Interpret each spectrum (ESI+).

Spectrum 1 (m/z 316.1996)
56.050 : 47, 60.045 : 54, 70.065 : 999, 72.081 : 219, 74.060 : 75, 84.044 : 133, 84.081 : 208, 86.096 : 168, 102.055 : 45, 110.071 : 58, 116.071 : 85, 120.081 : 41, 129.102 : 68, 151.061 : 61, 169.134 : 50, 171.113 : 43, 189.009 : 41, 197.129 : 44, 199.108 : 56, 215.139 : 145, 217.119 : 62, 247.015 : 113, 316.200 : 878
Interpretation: Ion C16H27N3NaO2+, likely [M+Na]+ of C16H27N3O2; structure open. This ion alone may not settle the call. It comes off at 31 s.
Peak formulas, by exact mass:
56.050 = C3H6N+
60.045 = C2H6NO+
70.065 = C4H8N+
72.081 = C4H10N+
74.060 = C3H8NO+
84.044 = C4H6NO+
84.081 = C5H10N+
86.096 = C5H12N+
102.055 = C4H8NO2+
110.071 = C5H8N3+
116.071 = C5H10NO2+
120.081 = C8H10N+
129.102 = C6H13N2O+
169.134 = C9H17N2O+
171.113 = C8H15N2O2+
197.129 = C10H17N2O2+
215.139 = C11H18N3Na+•
316.200 = C16H27N3NaO2+ precursor

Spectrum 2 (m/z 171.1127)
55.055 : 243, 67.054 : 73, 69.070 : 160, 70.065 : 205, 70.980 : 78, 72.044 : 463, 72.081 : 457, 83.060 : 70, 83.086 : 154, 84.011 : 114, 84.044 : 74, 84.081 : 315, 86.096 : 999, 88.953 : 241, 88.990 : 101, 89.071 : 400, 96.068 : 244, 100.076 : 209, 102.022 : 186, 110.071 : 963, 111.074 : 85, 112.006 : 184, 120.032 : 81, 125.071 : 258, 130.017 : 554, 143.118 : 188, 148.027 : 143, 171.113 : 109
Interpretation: Ion C8H15N2O2+, likely [M+H]+ of C8H14N2O2; structure open. It comes off at 36 s.
Peak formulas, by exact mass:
55.055 = C4H7+
67.054 = C5H7+
69.070 = C5H9+
70.065 = C4H8N+
72.044 = C3H6NO+ (loss of C5H9NO)
72.081 = C4H10N+ (loss of C4H5NO2)
83.060 = C4H7N2+ (loss of C4H8O2)
83.086 = C6H11+ (loss of C2H4N2O2)
84.044 = C4H6NO+ (loss of C4H9NO)
84.081 = C5H10N+ (loss of C3H5NO2)
86.096 = C5H12N+ (loss of C3H3NO2)
89.071 = C3H9N2O+ (loss of C5H6O)
100.076 = C5H10NO+ (loss of C3H5NO)
125.071 = C6H9N2O+ (loss of C2H6O)
143.118 = C7H15N2O+ (loss of CO)
171.113 = C8H15N2O2+ precursor
Chance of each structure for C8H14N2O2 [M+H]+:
2-methyl-5-propan-2-yl-2,5-dihydropyrazine-3,6-diol, CC1N=C(O)C(C(C)C)N=C1O: 12%
1,6,6-trimethyl-1,3-diazepane-2,4-dione, CN1CC(C)(C)CC(=O)NC1=O: 6%
something else: 82%

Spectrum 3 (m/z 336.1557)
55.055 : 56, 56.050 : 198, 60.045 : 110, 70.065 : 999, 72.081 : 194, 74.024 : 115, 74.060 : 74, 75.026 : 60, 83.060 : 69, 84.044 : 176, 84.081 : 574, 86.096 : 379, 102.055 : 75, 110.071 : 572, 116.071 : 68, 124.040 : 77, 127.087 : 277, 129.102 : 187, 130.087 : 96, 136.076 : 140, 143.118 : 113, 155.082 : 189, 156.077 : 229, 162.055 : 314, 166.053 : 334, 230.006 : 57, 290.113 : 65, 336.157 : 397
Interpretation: [M+H]+ of C16H21N3O5; a weak lead is Gly-Pro-Tyr, NCC(=O)N1CCCC1C(=O)NC(Cc1ccc(O)cc1)C(=O)O or something close to it. It comes off at 43 s.
Peak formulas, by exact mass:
55.055 = C4H7+
56.050 = C3H6N+
60.045 = C2H6NO+
70.065 = C4H8N+
72.081 = C4H10N+
74.024 = C2H4NO2+
74.060 = C3H8NO+
83.060 = C4H7N2+
84.044 = C4H6NO+
84.081 = C5H10N+
86.096 = C5H12N+
102.055 = C4H8NO2+
110.071 = C5H8N3+
116.071 = C5H10NO2+
124.040 = C6H6NO2+
127.087 = C6H11N2O+
129.102 = C6H13N2O+
130.087 = C6H12NO2+
136.076 = C8H10NO+
143.118 = C7H15N2O+
155.082 = C7H11N2O2+
156.077 = C6H10N3O2+
162.055 = C9H8NO2+
166.053 = C11H6N2+•
290.113 = C14H16N3O4+ (loss of C2H6O)
336.157 = C16H22N3O5+ precursor
Chance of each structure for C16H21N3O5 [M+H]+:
Gly-Pro-Tyr, NCC(=O)N1CCCC1C(=O)NC(Cc1ccc(O)cc1)C(=O)O: 54%
something else: 46%

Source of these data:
Sample origin: Mus musculus
Instrument: Q Exactive
Sample metadata: method: reverse phase C8, positive ESI, Q Exactive Plus, ddMS2; time: 89 days post infection; material: colon contents; treatment: Trypanosoma cruzi infection
Study: Mice GIMap Large-Intestine Positive
